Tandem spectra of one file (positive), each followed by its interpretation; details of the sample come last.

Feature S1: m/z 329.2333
strong (>30%): 293.2123 [C18H29O3+] 211.1327 193.1236 157.1234 [C9H17O2+] 125.0975 [C8H13O+]
medium (5-30%): 311.2217 294.2184 275.2051 212.1388 195.1370 189.1134 [C9H17O4+] 171.1043 155.1073 [C9H15O2+] 139.1149 121.1039 109.1021 [C8H13+] 99.0812 [C6H11O+] 95.0864 [C7H11+] 95.0496 [C6H7O+] 83.0858 [C6H11+] 81.0708 [C6H9+] 81.0345 [C5H5O+]
Assignment: Likely formula C18H32O5 ([M+H]+, ion C18H33O5+). Retention 225 s.

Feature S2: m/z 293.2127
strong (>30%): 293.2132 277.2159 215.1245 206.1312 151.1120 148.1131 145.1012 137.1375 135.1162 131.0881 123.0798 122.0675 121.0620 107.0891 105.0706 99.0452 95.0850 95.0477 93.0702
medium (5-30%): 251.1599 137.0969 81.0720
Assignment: Best ion formula, uncertain: C18H29O3+. Some main peaks are unassigned, so the spectrum may be mixed. Retention 226 s.

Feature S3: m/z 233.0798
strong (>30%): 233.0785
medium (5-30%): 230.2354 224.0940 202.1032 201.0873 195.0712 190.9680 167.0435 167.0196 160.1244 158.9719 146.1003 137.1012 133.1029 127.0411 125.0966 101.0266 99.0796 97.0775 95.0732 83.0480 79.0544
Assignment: Best ion formula, uncertain: C11H14NaO4+. A better scan would help confirm this. Retention 227 s.

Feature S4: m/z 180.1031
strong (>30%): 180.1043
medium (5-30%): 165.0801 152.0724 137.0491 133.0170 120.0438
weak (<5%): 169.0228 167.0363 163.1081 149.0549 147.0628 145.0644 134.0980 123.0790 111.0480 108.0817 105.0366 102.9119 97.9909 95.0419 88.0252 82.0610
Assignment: Likely formula C10H13NO2 ([M+H]+, ion C10H14NO2+). Retention 227 s.

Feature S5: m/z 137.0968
strong (>30%): 137.0975 [precursor]
medium (5-30%): 119.0843 109.1016 [C8H13+] 95.0897 95.0503 [C6H7O+] 83.0500 [C5H7O+] 81.0334 [C5H5O+] 80.0619
weak (<5%): 121.0692 117.9566 110.1055 110.0602 109.0704 93.0744 91.0419 82.0351 81.0732 79.0563
Assignment: Composition C9H13O+; not identified further. A better scan would help confirm this. Retention 228 s.

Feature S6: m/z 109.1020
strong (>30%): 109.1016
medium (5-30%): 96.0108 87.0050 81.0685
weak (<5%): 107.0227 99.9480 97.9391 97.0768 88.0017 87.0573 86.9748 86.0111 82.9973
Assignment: Best ion formula, uncertain: C8H13+. A better scan would help confirm this. Retention 230 s.

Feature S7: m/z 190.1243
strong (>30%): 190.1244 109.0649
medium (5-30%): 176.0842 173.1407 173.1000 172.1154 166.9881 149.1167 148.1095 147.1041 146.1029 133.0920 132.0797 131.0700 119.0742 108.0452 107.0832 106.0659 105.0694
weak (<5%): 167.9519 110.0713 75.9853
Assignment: Composition C12H16NO+; not identified further. A better scan would help confirm this. Retention 230 s.

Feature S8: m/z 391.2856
strong (>30%): 373.2760 [C24H37O3+] 355.2662 [C24H35O2+] 159.1184 [C12H15+]
medium (5-30%): 389.2022 374.2798 356.2664 337.2534 [C24H33O+] 199.1468 185.1345 [C14H17+] 173.1365 165.1268 161.1328 [C12H17+] 157.0988 147.1194 145.0999 135.1207 133.1020 [C10H13+] 131.0889 109.1021 [C8H13+] 109.0665 105.0711 [C8H9+] 81.0697 [C6H9+]
Assignment: Composition C24H39O4+; not identified further. Likely class: Steroids and steroid derivatives. A better scan would help confirm this. Retention 231 s.

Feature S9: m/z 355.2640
strong (>30%): 355.2656 [precursor] 353.2329 159.1182 [C12H15+]
medium (5-30%): 337.2625 273.1874 [C18H25O2+] 213.1641 [C16H21+] 199.1507 185.1323 173.1336 [C13H17+] 161.1337 [C12H17+] 157.1024 [C12H13+] 145.1006 144.0917 133.1006 127.0778 117.0699 [C9H9+] 109.1013 [C8H13+] 107.0863 [C8H11+] 95.0864 [C7H11+] 95.0501 [C6H7O+] 93.0719 81.0694 [C6H9+]
Assignment: Best ion formula, uncertain: C24H35O2+. Retention 231 s.

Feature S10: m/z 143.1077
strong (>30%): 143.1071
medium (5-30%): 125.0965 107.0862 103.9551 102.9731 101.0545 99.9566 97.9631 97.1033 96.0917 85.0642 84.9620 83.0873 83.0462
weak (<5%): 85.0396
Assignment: Composition C8H15O2+; not identified further. A better scan would help confirm this. Retention 233 s.

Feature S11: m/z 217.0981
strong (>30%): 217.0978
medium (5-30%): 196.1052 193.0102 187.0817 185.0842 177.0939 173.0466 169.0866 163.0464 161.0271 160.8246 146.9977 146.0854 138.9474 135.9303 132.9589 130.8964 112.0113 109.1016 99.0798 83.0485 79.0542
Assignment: Best ion formula, uncertain: C12H13N2O2+. A better scan would help confirm this. Retention 233 s.

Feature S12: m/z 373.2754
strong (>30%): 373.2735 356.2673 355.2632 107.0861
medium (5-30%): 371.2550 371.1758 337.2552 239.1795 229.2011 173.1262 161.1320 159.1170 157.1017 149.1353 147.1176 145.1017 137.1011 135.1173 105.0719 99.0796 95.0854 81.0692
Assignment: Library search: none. No formula scored well. Neutral losses: 2 H2O to 337.2552. Fragments with one fitting formula: 159.1170 C12H15+, 157.1017 C12H13+, 147.1176 C11H15+, 145.1017 C11H13+, 135.1173 C10H15+, 107.0861 C8H11+, 95.0854 C7H11+. Retention 234 s.

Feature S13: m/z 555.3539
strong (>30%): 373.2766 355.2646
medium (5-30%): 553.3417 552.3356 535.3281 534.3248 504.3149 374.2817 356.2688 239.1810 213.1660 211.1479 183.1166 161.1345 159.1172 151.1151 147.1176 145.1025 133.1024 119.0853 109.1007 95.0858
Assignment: Best ion formula, uncertain: C30H51O9+. Retention 234 s.

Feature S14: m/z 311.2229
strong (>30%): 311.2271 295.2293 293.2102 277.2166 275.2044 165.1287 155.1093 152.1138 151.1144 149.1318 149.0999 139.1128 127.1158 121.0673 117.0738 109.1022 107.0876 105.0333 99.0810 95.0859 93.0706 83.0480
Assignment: Composition C18H31O4+; not identified further. Retention 234 s.

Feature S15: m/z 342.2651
strong (>30%): 342.2657 [precursor] 85.0288 [C4H5O2+]
medium (5-30%): 283.1945 240.2348 [C15H30NO+] 144.1028 [C7H14NO2+]
weak (<5%): 340.2245 163.1471 95.0865 86.0309 81.0692
Assignment: Composition C19H36NO4+; not identified further. A better scan would help confirm this. Retention 234 s.

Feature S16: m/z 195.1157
strong (>30%): 82.9893 [H4O3P+]
medium (5-30%): 192.0623 172.9739 155.9741 155.1183 147.0045 138.0547 137.0993 137.0551 135.1171 135.0468 125.0766 123.0278 113.0952 112.1129 109.0657 108.0851 105.0721 95.0849 91.0574 81.0622 81.0344
Assignment: Likely formula C8H19O3P ([M+H]+, ion C8H20O3P+). A better scan would help confirm this. Retention 236 s.
Chance of each structure for C8H19O3P [M+H]+: 0.10 dibutyl hydrogen phosphite, CCCCOP(O)OCCCC; 0.90 none of these

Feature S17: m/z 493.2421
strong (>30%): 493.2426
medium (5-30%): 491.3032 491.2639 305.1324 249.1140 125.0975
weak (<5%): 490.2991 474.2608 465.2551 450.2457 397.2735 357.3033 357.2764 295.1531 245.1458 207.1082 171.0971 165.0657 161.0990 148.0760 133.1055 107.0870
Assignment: Best ion formula, uncertain: C24H38NaO9+. Another ion of the same compound would help confirm this. Retention 240 s.

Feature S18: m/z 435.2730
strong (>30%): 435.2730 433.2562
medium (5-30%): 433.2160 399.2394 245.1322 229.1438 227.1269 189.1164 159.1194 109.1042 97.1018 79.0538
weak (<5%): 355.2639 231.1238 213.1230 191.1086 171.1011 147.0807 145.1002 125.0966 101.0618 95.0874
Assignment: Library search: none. No formula scored well. Fragments with one fitting formula: 97.1018 C7H13+. Retention 242 s.

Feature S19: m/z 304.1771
strong (>30%): 113.0601 [C6H9O2+] 91.0530
medium (5-30%): 289.1763 288.2018 262.1342 247.0744 245.1339 241.0610 226.1238 182.0689 165.1638 161.1314 157.0932 143.1081 [C8H15O2+] 135.0811 [C9H11O+] 133.0649 [C9H9O+] 127.0797 123.0811 [C8H11O+] 119.0833 114.1154 111.0820 [C7H11O+] 93.0683
Assignment: Best ion formula, uncertain: C14H26NO6+. Retention 243 s.
Chance of each structure for C14H22O6 [M+NH4]+: 0.32 C=C(C)C(=O)OCCOCCOCCOC(=O)C(=C)C; 0.68 none of these

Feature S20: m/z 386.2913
strong (>30%): 386.2931 [precursor] 105.0707 [C8H9+]
medium (5-30%): 233.0746 188.0731 183.1776 144.1021 [C7H14NO2+] 121.0679 109.1012 [C8H13+] 97.1012 [C7H13+] 95.0862 [C7H11+] 93.0690 83.0870 [C6H11+] 81.0696 [C6H9+] 77.0397 [C6H5+]
weak (<5%): 384.2625 169.0905 165.1334 147.1193 119.0880 99.0435 85.0685 83.0475
Assignment: Best ion formula, uncertain: C21H40NO5+. Retention 243 s.
Chance of each structure: 0.21 Carboprost, CCCCCC(C)(O)C=CC1C(O)CC(O)C1CC=CCCCC(=O)O as [M+NH4]+; 0.03 Mycestericin E, CCCCCCC(=O)CCCCCCC=CCCC(O)C(N)(CO)C(=O)O as [M+H]+; 0.76 none of these

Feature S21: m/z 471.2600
strong (>30%): 453.2513 [C24H37O8+] 245.1401 [C12H21O5+] 227.1297 [C12H19O4+]
medium (5-30%): 357.2817 355.2673 283.1545 [C15H23O5+] 261.1099 228.1353 209.1209 189.1161 181.1239 [C11H17O2+] 163.1136 [C11H15O+] 145.1044 135.1189 125.0968 [C8H13O+] 121.0644 107.0870 [C8H11+] 99.0424 97.1011 [C7H13+] 95.0851 [C7H11+] 93.0719 83.0867 [C6H11+]
Assignment: Likely formula C24H38O9 ([M+H]+, ion C24H39O9+). Retention 243 s.

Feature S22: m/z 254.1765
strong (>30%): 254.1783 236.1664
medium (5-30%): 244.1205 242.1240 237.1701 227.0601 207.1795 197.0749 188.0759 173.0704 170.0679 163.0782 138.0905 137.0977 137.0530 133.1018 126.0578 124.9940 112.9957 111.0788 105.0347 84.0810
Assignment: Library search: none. No formula scored well. Neutral losses: H2O to 236.1664. Fragments with one fitting formula: 137.0977 C9H13O+, 133.1018 C10H13+, 84.0810 C5H10N+. Often a marker: 84.0810 (lysine or pipecolate immonium); isomers are possible. Retention 243 s.

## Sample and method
Organism: Homo sapiens
Acquired on: maXis
This injection: treatment: antibiotic use: Never; extract: 90% ethanol; material: stool; cesarean delivery: No; clinical group: rotavirus vaccine responder
Data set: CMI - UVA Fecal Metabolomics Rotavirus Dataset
